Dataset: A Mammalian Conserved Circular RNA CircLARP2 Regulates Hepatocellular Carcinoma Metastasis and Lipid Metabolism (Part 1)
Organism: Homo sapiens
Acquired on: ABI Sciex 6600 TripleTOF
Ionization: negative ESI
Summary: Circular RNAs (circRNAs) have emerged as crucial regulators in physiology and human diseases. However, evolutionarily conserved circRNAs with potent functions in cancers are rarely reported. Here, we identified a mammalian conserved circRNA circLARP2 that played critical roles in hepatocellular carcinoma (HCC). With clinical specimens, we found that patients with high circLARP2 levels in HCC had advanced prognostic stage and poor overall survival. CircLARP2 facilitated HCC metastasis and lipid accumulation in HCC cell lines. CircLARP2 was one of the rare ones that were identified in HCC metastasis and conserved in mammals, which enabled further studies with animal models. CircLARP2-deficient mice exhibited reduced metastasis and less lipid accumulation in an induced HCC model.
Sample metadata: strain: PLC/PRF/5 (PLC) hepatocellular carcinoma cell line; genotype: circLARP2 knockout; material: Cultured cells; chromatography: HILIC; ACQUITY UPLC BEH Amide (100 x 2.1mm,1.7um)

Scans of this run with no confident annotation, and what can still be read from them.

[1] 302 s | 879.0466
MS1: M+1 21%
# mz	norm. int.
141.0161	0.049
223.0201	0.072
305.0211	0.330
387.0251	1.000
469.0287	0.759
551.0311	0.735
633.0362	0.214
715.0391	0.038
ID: Probably not a sample metabolite as such: salt cluster ion, C22H33O22Na10-.

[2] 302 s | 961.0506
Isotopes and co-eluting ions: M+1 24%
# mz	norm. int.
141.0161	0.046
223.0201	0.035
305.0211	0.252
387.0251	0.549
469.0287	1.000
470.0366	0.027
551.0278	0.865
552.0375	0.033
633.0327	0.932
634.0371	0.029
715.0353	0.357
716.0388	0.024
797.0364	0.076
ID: Probably not a sample metabolite as such: salt cluster ion, C24H36O24Na11-.

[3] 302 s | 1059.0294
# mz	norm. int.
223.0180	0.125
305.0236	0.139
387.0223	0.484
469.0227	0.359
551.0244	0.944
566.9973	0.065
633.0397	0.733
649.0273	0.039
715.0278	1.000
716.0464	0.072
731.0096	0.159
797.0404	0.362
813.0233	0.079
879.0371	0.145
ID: Probably not a sample metabolite as such: salt cluster ion, C24H39O28PNa11-.

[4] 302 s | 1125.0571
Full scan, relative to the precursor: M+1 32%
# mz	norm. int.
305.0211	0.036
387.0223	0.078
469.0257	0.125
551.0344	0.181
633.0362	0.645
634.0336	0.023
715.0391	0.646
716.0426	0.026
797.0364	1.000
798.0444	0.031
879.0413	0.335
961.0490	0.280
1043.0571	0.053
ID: Probably not a sample metabolite as such: salt cluster ion, C28H42O28Na13-.

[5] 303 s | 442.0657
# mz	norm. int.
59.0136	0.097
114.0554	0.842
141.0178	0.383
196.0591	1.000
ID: Low-mass fragments fit 114.0554 C5H8NO2-, 59.0136 C2H3O2-.

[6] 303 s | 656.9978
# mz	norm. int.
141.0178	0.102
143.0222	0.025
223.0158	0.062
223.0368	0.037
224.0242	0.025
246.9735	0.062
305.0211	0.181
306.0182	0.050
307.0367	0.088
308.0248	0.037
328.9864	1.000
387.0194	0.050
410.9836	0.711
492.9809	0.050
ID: Reads as inorganic or metal-containing ion.

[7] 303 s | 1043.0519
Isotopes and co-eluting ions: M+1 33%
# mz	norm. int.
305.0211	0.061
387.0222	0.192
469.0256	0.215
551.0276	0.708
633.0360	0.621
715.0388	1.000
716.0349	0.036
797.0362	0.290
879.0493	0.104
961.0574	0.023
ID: Probably not a sample metabolite as such: salt cluster ion, C26H39O26Na12-.

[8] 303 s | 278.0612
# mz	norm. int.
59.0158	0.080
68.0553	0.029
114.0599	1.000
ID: Ranked ion formulas (unconfirmed): C10H17NO4PS-, score 0.45.

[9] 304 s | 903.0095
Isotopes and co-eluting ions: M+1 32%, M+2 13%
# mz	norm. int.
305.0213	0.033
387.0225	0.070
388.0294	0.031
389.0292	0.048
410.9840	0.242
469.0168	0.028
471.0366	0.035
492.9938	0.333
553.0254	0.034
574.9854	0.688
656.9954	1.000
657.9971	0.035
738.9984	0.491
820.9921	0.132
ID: Probably not a sample metabolite as such: salt cluster ion, C20H31O22F3Na8K-.

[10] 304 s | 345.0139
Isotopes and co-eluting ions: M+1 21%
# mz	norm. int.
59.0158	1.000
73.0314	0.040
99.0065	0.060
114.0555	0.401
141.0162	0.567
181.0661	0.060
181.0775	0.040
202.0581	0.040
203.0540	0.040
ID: Probably not a sample metabolite as such: salt cluster ion, C8H13O9Na4-.

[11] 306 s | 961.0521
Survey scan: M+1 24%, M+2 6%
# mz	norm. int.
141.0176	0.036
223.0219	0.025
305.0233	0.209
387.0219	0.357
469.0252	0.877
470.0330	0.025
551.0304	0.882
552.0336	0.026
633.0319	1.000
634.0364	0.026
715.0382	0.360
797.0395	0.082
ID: Probably not a sample metabolite as such: salt cluster ion, C24H36O24Na11-.

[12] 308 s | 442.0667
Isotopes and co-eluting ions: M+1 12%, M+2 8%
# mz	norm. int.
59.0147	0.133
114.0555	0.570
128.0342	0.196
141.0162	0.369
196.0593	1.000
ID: Low-mass fragments fit 114.0555 C5H8NO2-, 59.0147 C2H3O2-.

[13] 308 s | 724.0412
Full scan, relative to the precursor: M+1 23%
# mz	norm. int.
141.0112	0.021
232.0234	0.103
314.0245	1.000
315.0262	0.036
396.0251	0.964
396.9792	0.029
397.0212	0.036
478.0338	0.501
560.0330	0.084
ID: Ranked ion formulas (unconfirmed): C24H23NO23P-, score 0.10.

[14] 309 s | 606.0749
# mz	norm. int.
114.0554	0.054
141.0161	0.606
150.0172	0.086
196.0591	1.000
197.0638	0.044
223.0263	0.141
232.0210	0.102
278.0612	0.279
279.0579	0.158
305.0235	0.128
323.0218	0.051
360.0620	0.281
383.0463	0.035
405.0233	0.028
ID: Low-mass fragments fit 114.0554 C5H8NO2-. Ranked ion formulas (unconfirmed): C17H26N3O17P2-, score 0.11.

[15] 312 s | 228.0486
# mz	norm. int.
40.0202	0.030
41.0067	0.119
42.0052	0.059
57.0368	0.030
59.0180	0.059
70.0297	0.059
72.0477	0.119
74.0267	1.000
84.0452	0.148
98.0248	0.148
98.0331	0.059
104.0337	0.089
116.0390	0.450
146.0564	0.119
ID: Tentative composition C7H9F3NO4-. This ion alone may not settle the call. Much of the strong signal is not assigned to this ion.
